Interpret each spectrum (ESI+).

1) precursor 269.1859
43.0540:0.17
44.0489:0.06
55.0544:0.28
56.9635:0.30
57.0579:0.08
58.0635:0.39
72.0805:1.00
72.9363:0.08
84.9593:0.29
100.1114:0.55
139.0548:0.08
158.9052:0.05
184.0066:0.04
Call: Low-mass fragments fit 100.1114 C6H14N+, 72.0805 C4H10N+, 55.0544 C4H7+, 44.0489 C2H6N+, 43.0540 C3H7+. No formula scored well. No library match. RT = 9.0 min

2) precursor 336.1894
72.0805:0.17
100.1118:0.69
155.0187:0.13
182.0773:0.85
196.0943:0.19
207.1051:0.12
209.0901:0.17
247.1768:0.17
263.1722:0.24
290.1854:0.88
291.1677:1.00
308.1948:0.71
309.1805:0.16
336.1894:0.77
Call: Losses from the precursor: CO to 308.1948, CH3NO to 291.1677. Low-mass fragments fit 100.1118 C6H14N+, 72.0805 C4H10N+. No formula scored well. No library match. RT = 9.1 min

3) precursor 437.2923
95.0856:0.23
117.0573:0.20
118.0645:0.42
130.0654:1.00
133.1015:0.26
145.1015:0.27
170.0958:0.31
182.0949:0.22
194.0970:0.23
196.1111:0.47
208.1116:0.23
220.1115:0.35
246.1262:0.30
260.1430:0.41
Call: Low-mass fragments fit 170.0958 C12H12N+, 145.1015 C11H13+, 133.1015 C10H13+, 130.0654 C9H8N+, 118.0645 C8H8N+, 95.0856 C7H11+. Often a marker: 130.0654 (indole methylene); isomers are possible. No formula scored well. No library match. RT = 9.2 min

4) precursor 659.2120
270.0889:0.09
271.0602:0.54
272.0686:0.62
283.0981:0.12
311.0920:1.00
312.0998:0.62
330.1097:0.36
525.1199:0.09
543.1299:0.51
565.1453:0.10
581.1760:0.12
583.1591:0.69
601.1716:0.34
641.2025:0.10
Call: Losses from the precursor: H2O to 641.2025. Formula candidates: C37H31N4O8+, score 0.16. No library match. RT = 9.4 min

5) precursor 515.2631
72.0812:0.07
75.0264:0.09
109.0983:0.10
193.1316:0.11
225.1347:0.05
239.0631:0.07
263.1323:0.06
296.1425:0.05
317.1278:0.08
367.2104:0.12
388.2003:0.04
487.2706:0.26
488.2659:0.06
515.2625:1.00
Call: Low-mass fragments fit 72.0812 C4H10N+. No formula scored well. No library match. RT = 9.5 min

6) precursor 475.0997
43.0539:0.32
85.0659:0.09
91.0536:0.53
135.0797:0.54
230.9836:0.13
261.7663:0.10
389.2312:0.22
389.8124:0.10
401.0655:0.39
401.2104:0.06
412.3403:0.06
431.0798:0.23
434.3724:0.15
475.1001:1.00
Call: Low-mass fragments fit 91.0536 C7H7+, 43.0539 C3H7+. Often a marker: 91.0536 (benzyl or tropylium); isomers are possible. Formula candidates: C18H23N2O11S+, score 0.10. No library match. RT = 9.5 min

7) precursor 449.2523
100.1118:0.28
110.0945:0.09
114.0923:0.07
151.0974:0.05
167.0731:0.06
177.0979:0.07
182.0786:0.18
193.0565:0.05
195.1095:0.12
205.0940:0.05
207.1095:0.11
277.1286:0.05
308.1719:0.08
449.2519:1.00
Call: Low-mass fragments fit 151.0974 C7H11N4+, 100.1118 C6H14N+. No formula scored well. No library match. RT = 9.6 min

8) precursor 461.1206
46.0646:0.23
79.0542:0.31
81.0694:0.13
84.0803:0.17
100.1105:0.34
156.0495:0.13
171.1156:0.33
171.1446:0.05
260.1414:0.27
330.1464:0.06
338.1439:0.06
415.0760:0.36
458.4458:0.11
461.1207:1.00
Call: Low-mass fragments fit 84.0803 C5H10N+, 81.0694 C6H9+, 79.0542 C6H7+, 46.0646 C2H8N+. Often a marker: 84.0803 (lysine or pipecolate immonium); isomers are possible. No formula scored well. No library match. RT = 9.6 min

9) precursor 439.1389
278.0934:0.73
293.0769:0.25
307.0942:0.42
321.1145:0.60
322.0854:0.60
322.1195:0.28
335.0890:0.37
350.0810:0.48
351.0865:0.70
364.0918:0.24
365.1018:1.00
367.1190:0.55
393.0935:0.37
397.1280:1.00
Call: [M+H]+ of C24H22O8; best candidate, uncertain: Kotanin, COc1cc(C)c2c(OC)cc(=O)oc2c1-c1c(OC)cc(C)c2c(OC)cc(=O)oc12. RT = 9.6 min

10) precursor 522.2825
55.0542:0.51 <C4H7+>
57.0330:0.40 <C3H5O+>
67.0539:0.95 <C5H7+>
69.0692:0.46 <C5H9+>
79.0543:0.22 <C6H7+>
81.0695:0.56 <C6H9+>
83.0856:0.37 <C6H11+>
88.0395:0.31 <C3H6NO2+>
93.0703:0.26 <C7H9+>
95.0854:1.00 <C7H11+>
97.1008:0.33 <C7H13+>
109.1009:0.58 <C8H13+>
123.1153:0.27
337.2684:0.25
Call: A weak lead: LPS 18:2, C24H44NO9P, [M+H]+. Confidence 0.57. RT = 10.1 min

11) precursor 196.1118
77.0389:0.22 <C6H5+>
115.0537:0.26 <C9H7+ (loss of C5H7N)>
127.0530:0.26 <C10H7+ (loss of C4H7N)>
128.0586:0.20
139.0522:0.21
141.0687:0.32 <C11H9+ (loss of C3H5N)>
152.0630:0.61
153.0563:0.37 <C11H7N+•>
153.0697:0.70 <C12H9+ (loss of C2H5N)>
154.0671:0.81
166.0635:0.21
167.0742:0.70
180.0801:1.00 <C13H10N+ (loss of CH4)>
194.0970:0.18
Call: Composition C14H14N+; not identified further. A better scan would help confirm this. Confidence 0.97. RT = 10.5 min

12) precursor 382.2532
95.0850:0.19 <C7H11+>
121.1008:0.13 <C9H13+>
149.1324:0.17 <C11H17+>
187.1471:0.13 <C14H19+>
194.0966:0.89 <C14H12N+>
208.1116:0.15 <C15H14N+>
220.1118:0.38 <C16H14N+>
246.1270:0.46 <C18H16N+>
248.1443:0.22
258.1280:0.26 <C19H16N+>
260.1434:0.36 <C19H18N+>
272.1433:0.15 <C20H18N+>
286.1582:0.15 <C21H20N+ (loss of C7H12)>
382.2534:1.00 <precursor>
Call: Ion C28H32N+, likely [M+H-2H2O]+ of C28H35NO2; structure open. Confidence 0.70. RT = 10.6 min.
Structure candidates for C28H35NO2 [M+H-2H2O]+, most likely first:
Aflavazole, Cc1cc2[nH]c3ccccc3c2c2c1CCC13C(O)CCC(C)C1(C)C(O)CC(C)C23 (0.22)
something else (0.78)

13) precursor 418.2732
69.0696:0.17 <C5H9+>
93.0704:0.20 <C7H9+>
95.0852:0.38 <C7H11+>
107.0855:0.56 <C8H11+>
121.1002:0.21 <C9H13+>
194.0972:1.00
205.0890:0.36 <C15H11N+•>
208.1111:0.53 <C15H14N+>
220.1112:0.90 <C16H14N+>
244.1122:0.47 <C18H14N+>
245.1144:0.22
246.1283:0.32
258.1284:0.33
260.1430:0.39 <C19H18N+>
Call: Ion formula probably C28H36NO2+. Confidence 0.58. RT = 10.6 min.
Structure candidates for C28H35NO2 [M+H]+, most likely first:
Aflavazole, Cc1cc2[nH]c3ccccc3c2c2c1CCC13C(O)CCC(C)C1(C)C(O)CC(C)C23 (0.43)
something else (0.57)

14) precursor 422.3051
93.0701:0.18 <C7H9+>
95.0849:0.23 <C7H11+>
106.0650:0.18 <C7H8N+>
107.0855:0.23 <C8H11+>
119.0847:0.16 <C9H11+>
121.1008:0.15 <C9H13+>
130.0650:1.00 <C9H8N+>
131.0851:0.17 <C10H11+>
133.1004:0.13 <C10H13+>
144.0817:0.26
149.1327:0.12 <C11H17+>
158.0968:0.48 <C11H12N+>
170.0959:0.14 <C12H12N+>
171.1170:0.19 <C13H15+>
Call: Ion formula probably C28H40NO2+. Confidence 0.57. RT = 10.8 min

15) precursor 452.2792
83.0494:0.02 <C5H7O+>
130.0652:0.03 <C9H8N+>
185.0833:0.02 <C12H11NO+•>
193.1221:0.02 <C12H17O2+>
198.0909:0.17 <C13H12NO+>
332.1987:0.01
362.1765:0.02
376.1882:0.07
388.2604:0.02 <C24H36O4+•>
417.2606:0.02
418.2777:0.03
434.2311:0.11
434.2716:0.04
452.2802:1.00 <precursor>
Call: Ion formula probably C28H38NO4+. Confidence 0.87. RT = 10.9 min.
Structure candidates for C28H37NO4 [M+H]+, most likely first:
CC(C)(O)C1CC(O)C2(C)C(CCC3(C)C2CCC2C(=O)c4c([nH]c5ccccc45)C23C)O1 (0.20)
CC(C)(O)C1CC(O)C2(C=O)C(CCC3(C)C2CCC2Cc4c([nH]c5ccccc45)C23C)O1 (0.10)
CCCCCCCOc1ccc2c(c1)C1C=CCC1C(c1cc(OC)c(OC)c(OC)c1)N2 (0.06)
something else (0.64)

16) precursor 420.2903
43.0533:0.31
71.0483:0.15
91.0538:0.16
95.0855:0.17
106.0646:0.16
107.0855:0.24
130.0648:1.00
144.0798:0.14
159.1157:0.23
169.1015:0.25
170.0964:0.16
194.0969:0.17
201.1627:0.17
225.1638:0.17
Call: Low-mass fragments fit 170.0964 C12H12N+, 169.1015 C13H13+, 130.0648 C9H8N+, 107.0855 C8H11+, 106.0646 C7H8N+, 95.0855 C7H11+, 91.0538 C7H7+. Often a marker: 130.0648 (indole methylene), 91.0538 (benzyl or tropylium); isomers are possible. No formula scored well. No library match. RT = 11.2 min

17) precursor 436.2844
132.0439:0.05 <C8H6NO+>
144.0428:0.07
189.1626:0.08 <C14H21+>
212.1068:0.05 <C14H14NO+>
224.1076:0.07
225.1640:0.06 <C17H21+>
267.2101:0.05 <C20H27+>
285.2211:0.11 <C20H29O+>
293.1783:0.05
338.2777:0.06
400.2643:0.36 <C28H34NO+ (loss of 2 H2O)>
418.2740:1.00 <C28H36NO2+ (loss of H2O)>
419.2791:0.05
436.2840:0.66 <precursor>
Call: Ion C28H38NO3+, likely [M+H]+ of C28H37NO3; structure open. Confidence 0.84. RT = 11.2 min

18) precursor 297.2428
57.0343:0.07 <C3H5O+>
69.0670:0.05
71.0861:0.05 <C5H11+>
83.0837:0.05
95.0851:0.05 <C7H11+>
97.9912:0.11
141.1267:0.16 <C9H17O+>
183.1377:1.00 <C11H19O2+>
200.1480:0.07
215.8894:0.05
226.1478:0.06
251.2060:0.06
251.2356:0.44 <C17H31O+ (loss of CH2O2)>
279.2332:0.11
Call: Composition C18H33O3+; not identified further. A better scan would help confirm this. Confidence 0.97. RT = 11.6 min

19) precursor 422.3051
44.0488:0.12 <C2H6N+>
55.0526:0.12
95.0852:0.19 <C7H11+>
107.0878:0.09
109.1015:0.07 <C8H13+>
119.0838:0.12
123.1171:0.10 <C9H15+>
130.0652:1.00 <C9H8N+>
158.0964:0.07 <C11H12N+>
160.1110:0.08 <C11H14N+>
184.0747:0.11 <C12H10NO+>
246.1284:0.09
250.9978:0.11
260.1423:0.14
Call: Ion formula probably C28H40NO2+. Confidence 0.81. RT = 11.7 min.
Structure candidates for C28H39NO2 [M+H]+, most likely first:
Paspaline, CC(C)(O)C1CCC2(C)C(CCC3(C)C2CCC2Cc4c([nH]c5ccccc45)C23C)O1 (0.21)
Penicilindole B, CC(C)=CCCC12C(=O)CCC(C)C1(C)CCC(C)(O)C2Cc1c[nH]c2ccccc12 (0.05)
C=C1CCC2C3(C)CCC(C(C)(C)O)OC3CCC2(C)C1Cc1c[nH]c2ccccc12 (0.04)
something else (0.70)

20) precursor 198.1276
91.0543:0.26 <C7H7+>
115.0538:0.78 <C9H7+ (loss of C5H9N)>
127.0537:0.15 <C10H7+ (loss of C4H9N)>
129.0699:0.25 <C10H9+ (loss of C4H7N)>
141.0680:0.21
142.0641:0.13 <C10H8N+ (loss of C4H8)>
142.0757:0.16
143.0731:0.27 <C10H9N+•>
154.0652:0.86 <C11H8N+ (loss of C3H8)>
156.0834:0.12
167.0733:1.00
168.0817:0.66
180.0802:0.12
182.0974:0.13
Call: Composition C14H16N+; not identified further. Confidence 0.94. RT = 11.8 min

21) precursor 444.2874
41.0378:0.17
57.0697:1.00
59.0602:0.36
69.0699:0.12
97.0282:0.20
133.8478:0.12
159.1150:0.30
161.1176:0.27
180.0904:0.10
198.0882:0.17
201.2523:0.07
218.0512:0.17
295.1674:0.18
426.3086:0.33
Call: Low-mass fragments fit 161.1176 C8H17O3+, 97.0282 C5H5O2+, 69.0699 C5H9+, 59.0602 C2H7N2+, 57.0697 C4H9+. No formula scored well. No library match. RT = 12.3 min

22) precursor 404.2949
109.1026:0.37
121.1016:0.29 <C9H13+>
130.0658:0.41 <C9H8N+>
177.1634:0.38 <C13H21+>
182.0975:0.12
189.1620:0.14
194.0970:0.56 <C14H12N+>
196.1117:0.33 <C14H14N+>
208.1127:0.29 <C15H14N+>
210.1270:0.16 <C15H16N+>
222.1279:0.55 <C16H16N+>
304.2029:0.22
386.2830:1.00 <C28H36N+ (loss of H2O)>
404.2939:0.99 <precursor>
Call: Ion formula probably C28H38NO+. Confidence 0.59. RT = 12.4 min

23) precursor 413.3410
69.0687:0.09
107.0859:0.05 <C8H11+>
121.0998:0.09
133.1013:0.05 <C10H13+>
135.1164:0.07 <C10H15+>
147.1156:0.32 <C11H15+>
149.1338:0.05
185.1533:0.05 <C11H21O2+>
193.1220:1.00 <C12H17O2+>
202.2144:0.06
205.1952:0.08 <C15H25+>
309.2486:0.05
413.3353:0.21
Call: Ion formula probably C28H45O2+. A better scan would help confirm this. Confidence 0.80. RT = 13.6 min

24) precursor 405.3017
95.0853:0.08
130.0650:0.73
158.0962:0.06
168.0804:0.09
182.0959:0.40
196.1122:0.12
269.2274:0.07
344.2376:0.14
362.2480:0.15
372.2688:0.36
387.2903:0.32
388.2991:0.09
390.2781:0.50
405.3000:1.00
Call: Losses from the precursor: H2O to 387.2903. Low-mass fragments fit 158.0962 C11H12N+, 130.0650 C9H8N+, 95.0853 C7H11+. Often a marker: 130.0650 (indole methylene); isomers are possible. No formula scored well. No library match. RT = 13.8 min

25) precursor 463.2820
69.0696:0.64 <C5H9+>
149.0230:0.53 <C8H5O3+>
173.1321:0.59 <C13H17+>
173.1589:0.04
210.1273:0.55
249.1244:0.25 <C16H18NaO+>
278.9671:0.07
295.2091:0.38
355.2242:1.00 <C21H32NaO3+>
463.2789:0.72 <precursor>
Call: Ion formula probably C28H40NaO4+. A better scan would help confirm this. Confidence 0.79. RT = 14.0 min.
Structure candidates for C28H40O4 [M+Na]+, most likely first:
Jiangxienone, CC(C)C(C)C=CC(C)C1CCC2C(=CC(=O)OC3(C)CCC=CC3=O)C(=O)CCC21C (0.31)
something else (0.69)

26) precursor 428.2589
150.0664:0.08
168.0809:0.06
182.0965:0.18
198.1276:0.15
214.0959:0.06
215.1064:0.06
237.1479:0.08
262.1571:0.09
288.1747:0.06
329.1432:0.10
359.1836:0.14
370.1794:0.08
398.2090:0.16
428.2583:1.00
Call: Low-mass fragments fit 168.0809 C12H10N+. No formula scored well. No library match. RT = 14.2 min

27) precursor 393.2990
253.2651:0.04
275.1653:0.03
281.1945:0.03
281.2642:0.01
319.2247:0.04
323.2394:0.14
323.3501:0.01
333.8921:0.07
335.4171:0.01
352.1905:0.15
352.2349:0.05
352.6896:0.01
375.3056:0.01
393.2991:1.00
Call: Ion formula probably C24H41O4+. A better scan would help confirm this. RT = 14.4 min

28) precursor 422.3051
109.1007:0.13 <C8H13+>
146.0601:1.00 <C9H8NO+>
166.0581:0.10
177.1626:0.12 <C13H21+>
184.0744:0.10 <C12H10NO+>
189.1605:0.17
200.1077:0.20
210.1254:0.10
238.1227:0.15 <C16H16NO+>
259.2443:0.14
292.1695:0.12 <C20H22NO+>
348.2299:0.16
386.2853:0.22
404.2933:0.18 <C28H38NO+ (loss of H2O)>
Call: Ion C28H40NO2+, likely [M+H]+ of C28H39NO2; structure open. Confidence 0.75. RT = 14.7 min

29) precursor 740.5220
44.0493:0.22 <C2H6N+>
55.0543:0.39 <C4H7+>
67.0537:0.99 <C5H7+>
69.0697:0.29 <C5H9+>
81.0699:0.81 <C6H9+>
83.0860:0.23 <C6H11+>
95.0850:0.44 <C7H11+>
109.1009:0.27 <C8H13+>
123.1178:0.19
137.1344:0.20
163.1476:0.16 <C12H19+>
263.2364:0.38 <C18H31O+>
337.2755:0.24 <C24H35N+•>
599.5027:1.00 <C39H67O4+>
Call: Ion C41H75NO8P+, likely [M+H]+ of C41H74NO8P; structure open. Confidence 0.95. RT = 14.9 min

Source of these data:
Species: Aspergillus section Flavi
Acquired on: Agilent Quadrupole Time-of-Flight LC/MS
Run details: material: agar culture plugs; time: 7 days; extract: isopropanol:ethyl acetate (1:3) with 1% formic acid; medium: Czapek yeast agar (CYA)
Project: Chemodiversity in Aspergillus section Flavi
